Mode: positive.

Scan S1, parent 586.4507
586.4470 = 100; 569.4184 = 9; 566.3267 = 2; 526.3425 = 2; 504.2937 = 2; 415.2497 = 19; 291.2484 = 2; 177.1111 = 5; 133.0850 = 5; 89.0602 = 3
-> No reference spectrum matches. No confident formula. Fragments with one fitting formula: 89.0602 C4H9O2+. RT 71 s.

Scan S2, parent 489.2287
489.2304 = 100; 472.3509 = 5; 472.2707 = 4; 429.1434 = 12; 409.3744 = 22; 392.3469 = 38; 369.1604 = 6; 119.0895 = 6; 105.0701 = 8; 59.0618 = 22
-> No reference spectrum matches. No confident formula. Fragments with one fitting formula: 105.0701 C8H9+. RT 85 s.

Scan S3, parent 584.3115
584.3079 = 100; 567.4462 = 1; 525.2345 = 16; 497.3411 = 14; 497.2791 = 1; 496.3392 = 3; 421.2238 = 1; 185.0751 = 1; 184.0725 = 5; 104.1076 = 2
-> Ion formula probably C28H52KNO7P+. Another ion of the same compound would help confirm this. Estimated probability 0.73. RT 85 s.
Peak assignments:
- 584.3079 C28H52KNO7P+ precursor
- 497.3411 C28H50O5P+
- 497.2791 C25H47KO5P+
- 104.1076 C5H14NO+

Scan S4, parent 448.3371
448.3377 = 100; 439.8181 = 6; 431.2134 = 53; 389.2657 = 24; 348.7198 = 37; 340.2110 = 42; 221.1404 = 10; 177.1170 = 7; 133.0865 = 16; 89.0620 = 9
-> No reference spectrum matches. No confident formula. Precursor loses C3H9N to 389.2657. Fragments with one fitting formula: 133.0865 C6H13O3+. RT 100 s.

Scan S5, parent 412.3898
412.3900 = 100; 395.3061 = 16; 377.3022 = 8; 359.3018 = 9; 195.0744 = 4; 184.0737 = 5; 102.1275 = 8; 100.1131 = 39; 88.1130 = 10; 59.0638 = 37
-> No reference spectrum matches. No confident formula. Fragments with one fitting formula: 102.1275 C6H16N+, 100.1131 C6H14N+, 88.1130 C5H14N+. RT 108 s.

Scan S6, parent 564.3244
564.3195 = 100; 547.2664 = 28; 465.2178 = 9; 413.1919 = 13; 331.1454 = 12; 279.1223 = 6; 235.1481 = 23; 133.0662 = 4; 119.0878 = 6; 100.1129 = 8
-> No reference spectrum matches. No confident formula. Fragments with one fitting formula: 100.1129 C6H14N+. RT 108 s.

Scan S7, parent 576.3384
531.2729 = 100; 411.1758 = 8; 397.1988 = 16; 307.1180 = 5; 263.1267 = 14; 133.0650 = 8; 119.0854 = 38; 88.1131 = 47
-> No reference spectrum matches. No confident formula. Fragments with one fitting formula: 119.0854 C9H11+, 88.1131 C5H14N+. RT 119 s.

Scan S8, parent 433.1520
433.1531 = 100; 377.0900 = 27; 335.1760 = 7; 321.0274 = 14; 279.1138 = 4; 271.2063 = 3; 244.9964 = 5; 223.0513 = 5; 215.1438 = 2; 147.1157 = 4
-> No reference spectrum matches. Formula candidates: C21H26N2O6P+ 0.12. Precursor loses C4H8 to 377.0900, H3PO4 to 335.1760. RT 123 s.

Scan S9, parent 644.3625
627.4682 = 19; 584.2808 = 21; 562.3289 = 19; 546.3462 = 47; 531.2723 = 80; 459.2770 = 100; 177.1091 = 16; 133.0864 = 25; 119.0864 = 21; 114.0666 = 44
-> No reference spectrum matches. No confident formula. Fragments with one fitting formula: 133.0864 C6H13O3+, 119.0864 C9H11+. RT 127 s.

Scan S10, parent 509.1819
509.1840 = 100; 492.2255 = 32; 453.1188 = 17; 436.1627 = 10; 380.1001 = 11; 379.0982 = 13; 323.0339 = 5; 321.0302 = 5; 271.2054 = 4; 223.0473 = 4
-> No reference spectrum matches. No confident formula. Precursor loses C4H8 to 453.1188. RT 129 s.

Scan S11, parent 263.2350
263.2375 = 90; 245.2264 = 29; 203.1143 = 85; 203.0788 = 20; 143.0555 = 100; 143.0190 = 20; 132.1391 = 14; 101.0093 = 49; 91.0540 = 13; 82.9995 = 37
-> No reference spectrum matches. No confident formula. Fragments with one fitting formula: 132.1391 C7H18NO+, 91.0540 C7H7+. RT 136 s.

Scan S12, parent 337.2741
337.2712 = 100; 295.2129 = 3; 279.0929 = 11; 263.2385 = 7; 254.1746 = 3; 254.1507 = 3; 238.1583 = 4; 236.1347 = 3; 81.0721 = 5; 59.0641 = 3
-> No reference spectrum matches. No confident formula. RT 136 s.

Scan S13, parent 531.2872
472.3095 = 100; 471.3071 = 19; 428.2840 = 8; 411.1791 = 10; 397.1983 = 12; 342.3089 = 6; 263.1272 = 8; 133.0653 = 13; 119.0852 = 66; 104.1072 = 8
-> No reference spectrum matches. No confident formula. Fragments with one fitting formula: 119.0852 C9H11+, 104.1072 C5H14NO+. RT 146 s.

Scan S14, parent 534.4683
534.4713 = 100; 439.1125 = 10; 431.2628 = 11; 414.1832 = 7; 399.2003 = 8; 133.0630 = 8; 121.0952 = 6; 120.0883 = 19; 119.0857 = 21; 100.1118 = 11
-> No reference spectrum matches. No confident formula. Fragments with one fitting formula: 119.0857 C9H11+, 100.1118 C6H14N+. RT 154 s.

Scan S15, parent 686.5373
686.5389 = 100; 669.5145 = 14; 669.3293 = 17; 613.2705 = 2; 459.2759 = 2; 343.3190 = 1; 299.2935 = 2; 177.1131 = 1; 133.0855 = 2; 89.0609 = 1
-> The ion is C35H76NO11+. RT 166 s.

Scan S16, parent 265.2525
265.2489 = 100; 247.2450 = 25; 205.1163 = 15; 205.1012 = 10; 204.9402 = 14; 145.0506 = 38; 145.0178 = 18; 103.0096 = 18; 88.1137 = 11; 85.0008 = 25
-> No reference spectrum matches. No confident formula. RT 171 s.

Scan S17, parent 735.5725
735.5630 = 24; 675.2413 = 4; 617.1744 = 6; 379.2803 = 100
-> Ion formula probably C42H80NaO8+. Another ion of the same compound would help confirm this. Estimated probability 0.59. RT 176 s.
Peak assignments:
- 379.2803 C21H40NaO4+

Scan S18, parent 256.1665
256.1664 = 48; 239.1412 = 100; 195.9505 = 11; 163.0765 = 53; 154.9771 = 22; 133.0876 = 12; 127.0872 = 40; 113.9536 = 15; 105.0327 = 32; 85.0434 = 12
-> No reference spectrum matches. No confident formula. Precursor loses NH3 to 239.1412. Fragments with one fitting formula: 127.0872 C6H11N2O+. RT 177 s.

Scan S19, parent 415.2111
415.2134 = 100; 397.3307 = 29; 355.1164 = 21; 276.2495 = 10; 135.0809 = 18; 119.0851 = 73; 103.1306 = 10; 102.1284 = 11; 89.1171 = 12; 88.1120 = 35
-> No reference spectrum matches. No confident formula. Fragments with one fitting formula: 135.0809 C9H11O+, 119.0851 C9H11+, 102.1284 C6H16N+, 88.1120 C5H14N+. RT 180 s.

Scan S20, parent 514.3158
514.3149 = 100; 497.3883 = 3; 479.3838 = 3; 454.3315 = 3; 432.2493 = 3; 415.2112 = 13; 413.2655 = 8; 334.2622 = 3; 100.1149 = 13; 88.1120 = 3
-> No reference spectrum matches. No confident formula. Fragments with one fitting formula: 88.1120 C5H14N+. RT 198 s.

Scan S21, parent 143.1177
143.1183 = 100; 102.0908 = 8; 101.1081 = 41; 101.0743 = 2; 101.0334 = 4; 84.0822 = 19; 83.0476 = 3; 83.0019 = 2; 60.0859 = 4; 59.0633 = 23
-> Ion formula probably C7H15N2O+. The call may need more than this one scan. Estimated probability 0.82. RT 202 s.
Peak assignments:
- 143.1183 C7H15N2O+ precursor
- 102.0908 C5H12NO+
- 101.1081 C5H13N2+

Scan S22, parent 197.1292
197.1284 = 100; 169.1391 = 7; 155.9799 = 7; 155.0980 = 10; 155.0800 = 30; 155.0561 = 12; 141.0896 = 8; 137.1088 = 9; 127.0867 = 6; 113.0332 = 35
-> Ion formula probably C10H17N2O2+. The call may need more than this one scan. RT 202 s.

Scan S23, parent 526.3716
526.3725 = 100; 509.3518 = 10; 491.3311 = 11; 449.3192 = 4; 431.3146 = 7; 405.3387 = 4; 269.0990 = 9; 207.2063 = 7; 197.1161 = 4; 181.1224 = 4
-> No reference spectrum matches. No confident formula. RT 206 s.

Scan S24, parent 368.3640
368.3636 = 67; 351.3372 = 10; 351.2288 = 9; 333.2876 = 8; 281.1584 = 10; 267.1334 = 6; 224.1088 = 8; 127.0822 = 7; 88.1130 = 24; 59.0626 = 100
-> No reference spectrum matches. No confident formula. Precursor loses NH3 to 351.3372. Fragments with one fitting formula: 88.1130 C5H14N+. RT 215 s.

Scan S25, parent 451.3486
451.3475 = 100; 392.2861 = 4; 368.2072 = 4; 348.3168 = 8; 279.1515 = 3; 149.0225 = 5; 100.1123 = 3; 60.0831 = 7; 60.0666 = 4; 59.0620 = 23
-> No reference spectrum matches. No confident formula. Fragments with one fitting formula: 100.1123 C6H14N+. RT 221 s.

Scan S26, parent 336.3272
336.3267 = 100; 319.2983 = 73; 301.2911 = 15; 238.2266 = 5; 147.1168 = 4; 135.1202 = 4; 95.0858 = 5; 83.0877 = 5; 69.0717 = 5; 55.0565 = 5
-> Ion formula probably C22H42NO+. Estimated probability 0.78. RT 222 s.
Peak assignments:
- 336.3267 C22H42NO+ precursor
- 319.2983 C22H39O+
- 301.2911 C22H37+
- 147.1168 C11H15+
- 95.0858 C7H11+

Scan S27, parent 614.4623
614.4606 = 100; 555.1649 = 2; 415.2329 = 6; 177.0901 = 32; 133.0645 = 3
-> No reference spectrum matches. Formula candidates: C34H64NO8+ 0.39. RT 235 s.

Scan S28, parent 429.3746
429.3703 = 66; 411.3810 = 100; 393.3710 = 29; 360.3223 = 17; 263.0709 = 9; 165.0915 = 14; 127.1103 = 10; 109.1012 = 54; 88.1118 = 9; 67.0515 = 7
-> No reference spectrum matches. No confident formula. Fragments with one fitting formula: 109.1012 C8H13+, 88.1118 C5H14N+. RT 267 s.

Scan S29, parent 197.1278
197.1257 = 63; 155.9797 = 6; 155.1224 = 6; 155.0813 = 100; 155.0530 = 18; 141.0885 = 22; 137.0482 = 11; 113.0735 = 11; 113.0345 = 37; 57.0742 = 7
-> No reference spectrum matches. Formula candidates: C10H17N2O2+ 0.38. Precursor loses C3H6 to 155.0813. Fragments with one fitting formula: 113.0345 C4H5N2O2+. RT 309 s.

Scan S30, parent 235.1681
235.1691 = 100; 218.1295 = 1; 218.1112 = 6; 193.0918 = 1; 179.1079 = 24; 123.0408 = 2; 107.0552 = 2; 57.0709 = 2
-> [M+H]+ of C15H22O2; a weak lead is 3,5-Ditert-butyl-4-hydroxybenzaldehyde, CC(C)(C)c1cc(C=O)cc(C(C)(C)C)c1O or something close to it. Estimated probability 0.55. RT 317 s.
Peak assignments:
- 235.1691 C15H23O2+ precursor
- 179.1079 C11H15O2+
- 57.0709 C4H9+
Candidates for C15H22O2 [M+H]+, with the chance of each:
- 3,5-Ditert-butyl-4-hydroxybenzaldehyde, CC(C)(C)c1cc(C=O)cc(C(C)(C)C)c1O, p=43%
- 3,5-Di-tert-butylsalicylaldehyde, CC(C)(C)c1cc(C=O)c(O)c(C(C)(C)C)c1, p=6%
- not listed, p=51%

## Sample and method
Source: Rattus norvegicus
Treatment: 8 weeks exercise training
Sex: Female
Method: RP LC-QTOF
Material: plasma
Strain: high responder to training (HRT)
Time: 106 week of age
Dataset: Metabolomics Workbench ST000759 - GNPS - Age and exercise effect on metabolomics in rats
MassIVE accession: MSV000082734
